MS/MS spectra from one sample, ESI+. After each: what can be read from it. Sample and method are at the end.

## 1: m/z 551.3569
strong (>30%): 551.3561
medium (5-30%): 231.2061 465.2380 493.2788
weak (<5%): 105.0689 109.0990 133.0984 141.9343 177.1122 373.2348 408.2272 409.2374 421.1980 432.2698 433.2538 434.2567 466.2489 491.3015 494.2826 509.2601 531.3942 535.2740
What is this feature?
Best ion formula, uncertain: C31H51O8+. This scan alone may not settle the call. RT = 6.4 min

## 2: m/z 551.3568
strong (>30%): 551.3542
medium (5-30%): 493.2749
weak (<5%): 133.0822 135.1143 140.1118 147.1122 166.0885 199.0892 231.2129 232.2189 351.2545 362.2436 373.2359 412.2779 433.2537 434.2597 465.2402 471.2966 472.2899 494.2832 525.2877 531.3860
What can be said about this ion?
Best ion formula, uncertain: C31H51O8+. This scan alone may not settle the call. RT = 6.4 min

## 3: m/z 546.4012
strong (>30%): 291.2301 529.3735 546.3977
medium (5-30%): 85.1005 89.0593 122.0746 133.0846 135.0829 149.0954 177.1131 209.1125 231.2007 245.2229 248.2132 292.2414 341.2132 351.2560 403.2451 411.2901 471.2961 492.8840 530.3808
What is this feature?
Best ion formula, uncertain: C29H56NO8+. Confidence 0.64. RT = 6.4 min.
Peak assignments: m/z 85.1005 C6H13+; m/z 149.0954 C10H13O+; m/z 248.2132 C17H28O+•; m/z 291.2301 C19H31O2+; m/z 529.3735 C29H53O8+ loss of NH3; m/z 546.3977 C29H56NO8+ precursor
Structure candidates for C29H52O8 [M+NH4]+, most likely first: CCCCCCCCCc1ccc(OCCOCCOCCOCCOCCOCCOCCO)cc1 (0.38); CCCCCCCCCc1ccccc1OCCOCCOCCOCCOCCOCCOCCO (0.10); CCCCCCCCCc1ccc(OCCOC(OCC)(OOCC)C(OCC)(OCC)OCC)cc1 (0.03); not listed (0.49)

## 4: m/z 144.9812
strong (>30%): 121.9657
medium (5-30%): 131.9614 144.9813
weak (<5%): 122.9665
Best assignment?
Reads as inorganic or metal-containing ion. Confidence 0.80. RT = 6.5 min

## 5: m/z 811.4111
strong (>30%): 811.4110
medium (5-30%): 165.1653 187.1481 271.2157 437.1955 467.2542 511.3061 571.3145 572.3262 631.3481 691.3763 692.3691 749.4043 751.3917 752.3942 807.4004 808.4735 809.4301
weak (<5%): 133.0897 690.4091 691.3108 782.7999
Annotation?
Best ion formula, uncertain: C39H64NaO16+. This scan alone may not settle the call. RT = 6.5 min

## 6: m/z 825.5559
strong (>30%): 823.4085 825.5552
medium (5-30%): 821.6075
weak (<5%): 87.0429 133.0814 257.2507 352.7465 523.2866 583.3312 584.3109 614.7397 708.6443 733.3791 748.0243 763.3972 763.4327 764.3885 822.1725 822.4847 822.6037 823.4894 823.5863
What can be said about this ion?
Best ion formula, uncertain: C40H82NaO15+. Another ion of the same compound would help confirm this. RT = 6.5 min

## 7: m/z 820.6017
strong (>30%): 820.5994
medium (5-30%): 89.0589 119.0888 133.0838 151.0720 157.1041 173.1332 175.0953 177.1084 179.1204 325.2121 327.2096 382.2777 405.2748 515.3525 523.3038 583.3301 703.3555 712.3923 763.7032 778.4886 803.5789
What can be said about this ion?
Best ion formula, uncertain: C40H86NO15+. This scan alone may not settle the call. RT = 6.5 min

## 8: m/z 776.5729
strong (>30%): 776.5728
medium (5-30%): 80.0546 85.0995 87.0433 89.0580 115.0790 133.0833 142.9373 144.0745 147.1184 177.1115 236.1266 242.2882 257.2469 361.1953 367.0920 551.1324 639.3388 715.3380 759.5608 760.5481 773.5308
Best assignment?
Best ion formula, uncertain: C38H82NO14+. This scan alone may not settle the call. RT = 6.5 min

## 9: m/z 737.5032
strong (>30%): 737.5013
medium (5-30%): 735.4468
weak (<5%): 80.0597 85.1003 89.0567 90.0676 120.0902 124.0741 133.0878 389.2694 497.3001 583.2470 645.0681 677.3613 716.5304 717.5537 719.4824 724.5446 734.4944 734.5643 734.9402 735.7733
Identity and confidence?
Best ion formula, uncertain: C36H74NaO13+. Another ion of the same compound would help confirm this. RT = 6.5 min

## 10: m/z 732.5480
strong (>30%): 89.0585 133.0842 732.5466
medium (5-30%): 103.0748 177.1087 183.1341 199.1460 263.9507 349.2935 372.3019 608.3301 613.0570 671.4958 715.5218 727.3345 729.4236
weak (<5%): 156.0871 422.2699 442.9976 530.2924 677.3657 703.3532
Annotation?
Ion C36H78NO13+, likely [M+NH4]+ of C36H74O13; structure open. RT = 6.5 min

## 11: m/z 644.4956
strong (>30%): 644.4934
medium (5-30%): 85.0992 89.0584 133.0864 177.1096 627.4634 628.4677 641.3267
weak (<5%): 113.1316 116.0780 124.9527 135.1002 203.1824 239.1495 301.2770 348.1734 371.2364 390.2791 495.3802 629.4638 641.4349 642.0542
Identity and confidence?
Likely CCCCCCCCCCCCOCCOCCOCCOCCOCCOCCOCCOCCOCCOCCO or a close isomer (C32H66O11, [M+NH4]+). RT = 6.5 min

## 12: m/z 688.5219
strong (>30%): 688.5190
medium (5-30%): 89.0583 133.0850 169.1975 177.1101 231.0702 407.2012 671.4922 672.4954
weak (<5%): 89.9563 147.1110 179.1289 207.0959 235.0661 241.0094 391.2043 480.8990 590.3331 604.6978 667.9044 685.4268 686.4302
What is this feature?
The ion is C34H74NO12+. This scan alone may not settle the call. RT = 6.5 min

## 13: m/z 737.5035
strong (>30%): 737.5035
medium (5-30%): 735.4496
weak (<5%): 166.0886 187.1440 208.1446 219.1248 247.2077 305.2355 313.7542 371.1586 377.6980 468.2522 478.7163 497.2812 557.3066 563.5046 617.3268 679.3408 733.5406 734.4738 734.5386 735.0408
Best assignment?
Best ion formula, uncertain: C36H74NaO13+. Another ion of the same compound would help confirm this. RT = 6.5 min

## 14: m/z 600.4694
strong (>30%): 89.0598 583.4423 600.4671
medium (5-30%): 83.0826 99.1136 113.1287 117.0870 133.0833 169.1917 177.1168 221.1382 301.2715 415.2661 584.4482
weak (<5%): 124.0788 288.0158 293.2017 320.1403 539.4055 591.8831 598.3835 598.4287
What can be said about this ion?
[M+NH4]+ of C30H62O10; a weak lead is Polidocanol, CCCCCCCCCCCCOCCOCCOCCOCCOCCOCCOCCOCCOCCO or something close to it. Class: Organooxygen compounds. Confidence 0.61. RT = 6.6 min.
Peak assignments: m/z 89.0598 C4H9O2+; m/z 221.1382 C10H21O5+; m/z 301.2715 C18H37O3+; m/z 583.4423 C30H63O10+ loss of NH3; m/z 600.4671 C30H66NO10+ precursor
Structure candidates for C30H62O10 [M+NH4]+, most likely first: Polidocanol, CCCCCCCCCCCCOCCOCCOCCOCCOCCOCCOCCOCCOCCO (0.61); not listed (0.39)

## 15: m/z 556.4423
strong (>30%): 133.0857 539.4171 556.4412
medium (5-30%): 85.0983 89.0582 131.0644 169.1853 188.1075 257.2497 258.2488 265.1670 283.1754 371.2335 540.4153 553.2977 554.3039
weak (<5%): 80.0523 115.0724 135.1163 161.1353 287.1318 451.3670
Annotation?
Best ion formula, uncertain: C28H62NO9+. This scan alone may not settle the call. RT = 6.6 min

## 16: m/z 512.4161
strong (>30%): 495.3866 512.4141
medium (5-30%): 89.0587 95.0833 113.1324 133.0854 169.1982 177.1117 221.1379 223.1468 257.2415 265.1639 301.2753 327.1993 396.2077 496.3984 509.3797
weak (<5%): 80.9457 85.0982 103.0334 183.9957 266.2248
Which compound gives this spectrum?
[M+NH4]+ of C26H54O8; a weak lead is Dodecylheptaglycol, CCCCCCCCCCCCOCCOCCOCCOCCOCCOCCOCCO or something close to it. Class: Organooxygen compounds. Confidence 0.64. RT = 6.6 min.
Peak assignments: m/z 89.0587 C4H9O2+; m/z 113.1324 C8H17+; m/z 133.0854 C6H13O3+; m/z 177.1117 C8H17O4+; m/z 221.1379 C10H21O5+; m/z 223.1468 C17H19+; m/z 265.1639 C12H25O6+; m/z 327.1993 C14H31O8+ loss of C12H27N; m/z 495.3866 C26H55O8+ loss of NH3; m/z 512.4141 C26H58NO8+ precursor
Structure candidates for C26H54O8 [M+NH4]+, most likely first: Dodecylheptaglycol, CCCCCCCCCCCCOCCOCCOCCOCCOCCOCCOCCO (0.64); not listed (0.36)

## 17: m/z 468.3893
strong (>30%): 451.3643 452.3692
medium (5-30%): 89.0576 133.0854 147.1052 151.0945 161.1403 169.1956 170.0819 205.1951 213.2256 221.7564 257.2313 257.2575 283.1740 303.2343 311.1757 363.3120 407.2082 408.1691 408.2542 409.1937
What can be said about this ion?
Ion C24H54NO7+, likely [M+NH4]+ of C24H50O7; structure open. Confidence 0.75. RT = 6.6 min.
Peak assignments: m/z 169.1956 C12H25+; m/z 170.0819 C8H12NO3+; m/z 205.1951 C15H25+; m/z 283.1740 C12H27O7+ loss of C12H27N; m/z 451.3643 C24H51O7+ loss of NH3
Structure candidates for C24H50O7 [M+NH4]+, most likely first: Hexaethylene glycol monododecyl ether, CCCCCCCCCCCCOCCOCCOCCOCCOCCOCCO (0.38); not listed (0.62)

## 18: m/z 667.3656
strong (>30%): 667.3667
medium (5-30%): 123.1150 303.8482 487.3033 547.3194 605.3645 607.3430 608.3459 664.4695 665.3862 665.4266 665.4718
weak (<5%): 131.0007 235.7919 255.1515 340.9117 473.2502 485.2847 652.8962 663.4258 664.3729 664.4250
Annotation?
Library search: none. Formula: undetermined. Mass differences fit C2H4O2 to 607.3430, C6H12O6 to 487.3033. RT = 6.6 min

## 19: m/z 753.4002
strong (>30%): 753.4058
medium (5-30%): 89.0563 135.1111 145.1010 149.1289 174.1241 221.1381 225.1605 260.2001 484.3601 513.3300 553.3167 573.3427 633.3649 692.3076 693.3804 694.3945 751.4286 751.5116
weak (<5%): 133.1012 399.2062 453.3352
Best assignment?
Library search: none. Formula: undetermined. Mass differences fit C2H4O2 to 693.3804. Low-mass fragments fit 145.1010 C11H13+, 133.1012 C10H13+. RT = 6.7 min

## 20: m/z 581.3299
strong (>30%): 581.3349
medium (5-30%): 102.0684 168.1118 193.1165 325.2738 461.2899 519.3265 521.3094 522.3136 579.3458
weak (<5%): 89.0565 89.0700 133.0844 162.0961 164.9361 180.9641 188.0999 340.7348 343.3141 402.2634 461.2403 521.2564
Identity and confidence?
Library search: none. Formula: undetermined. Mass differences fit C2H4O2 to 521.3094. Low-mass fragments fit 89.0700 C3H9N2O+. RT = 6.7 min

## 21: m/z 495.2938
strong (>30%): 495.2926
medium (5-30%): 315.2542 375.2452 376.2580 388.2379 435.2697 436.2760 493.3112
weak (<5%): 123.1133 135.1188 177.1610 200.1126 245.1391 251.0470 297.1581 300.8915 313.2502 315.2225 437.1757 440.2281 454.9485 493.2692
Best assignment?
Best ion formula, uncertain: C25H44NaO8+. This scan alone may not settle the call. RT = 6.7 min

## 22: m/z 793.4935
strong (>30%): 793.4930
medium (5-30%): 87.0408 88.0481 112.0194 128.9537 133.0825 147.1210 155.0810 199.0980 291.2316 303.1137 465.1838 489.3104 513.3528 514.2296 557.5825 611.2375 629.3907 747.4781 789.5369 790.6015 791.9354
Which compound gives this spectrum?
The ion is C38H74NaO15+. Another ion of the same compound would help confirm this. RT = 6.7 min

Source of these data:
Source: Homo sapiens
Instrument: maXis impact HD
Preparation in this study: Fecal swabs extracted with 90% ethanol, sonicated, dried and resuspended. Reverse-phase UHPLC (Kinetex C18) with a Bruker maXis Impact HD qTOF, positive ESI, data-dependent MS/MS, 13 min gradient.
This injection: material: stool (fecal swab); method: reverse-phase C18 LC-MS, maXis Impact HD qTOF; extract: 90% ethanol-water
Data set: American Gut Phase 1 - Metabolomics
Keywords: human, stool, fecal, metabolome
